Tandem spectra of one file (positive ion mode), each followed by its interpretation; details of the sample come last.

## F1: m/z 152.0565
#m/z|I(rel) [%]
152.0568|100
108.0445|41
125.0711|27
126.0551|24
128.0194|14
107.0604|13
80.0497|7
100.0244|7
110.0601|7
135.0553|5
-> Tentative composition C5H6N5O+. The call may need more than this one scan. Retention time: 0.3 min.

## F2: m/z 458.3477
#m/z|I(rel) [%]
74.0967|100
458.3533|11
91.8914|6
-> Small ions: 74.0967 C4H12N+. Formula candidates: C25H48NO6+ 0.32. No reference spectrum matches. Retention time: 6.4 min.

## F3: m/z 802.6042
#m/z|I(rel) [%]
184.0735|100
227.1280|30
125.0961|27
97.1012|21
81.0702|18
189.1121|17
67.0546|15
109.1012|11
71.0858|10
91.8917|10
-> Small ions: 125.0961 C8H13O+, 109.1012 C8H13+, 97.1012 C7H13+, 81.0702 C6H9+, 71.0858 C5H11+, 67.0546 C5H7+. No confident formula. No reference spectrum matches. Retention time: 7.2 min.

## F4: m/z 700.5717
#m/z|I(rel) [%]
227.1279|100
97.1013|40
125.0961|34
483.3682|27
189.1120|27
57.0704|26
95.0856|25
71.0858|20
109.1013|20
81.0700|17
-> Tentative composition C40H78NO8+. Retention time: 8.0 min.
Peaks:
  57.0704 C4H9+
  71.0858 C5H11+
  81.0700 C6H9+
  95.0856 C7H11+
  97.1013 C7H13+
  109.1013 C8H13+
  125.0961 C8H13O+
  189.1120 C9H17O4+
  227.1279 C12H19O4+
  483.3682 C28H51O6+

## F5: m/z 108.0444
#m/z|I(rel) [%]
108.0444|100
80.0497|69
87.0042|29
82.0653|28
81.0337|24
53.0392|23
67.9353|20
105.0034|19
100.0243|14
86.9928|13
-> The ion is C6H6NO+. May be an in-source fragment. Retention time: 8.4 min.

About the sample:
Organism: Homo sapiens
MS platform: Q Exactive
Study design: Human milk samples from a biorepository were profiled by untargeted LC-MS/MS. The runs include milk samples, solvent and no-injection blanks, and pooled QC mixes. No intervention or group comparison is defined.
Material: human milk
Tags: Human milk, Breastmilk
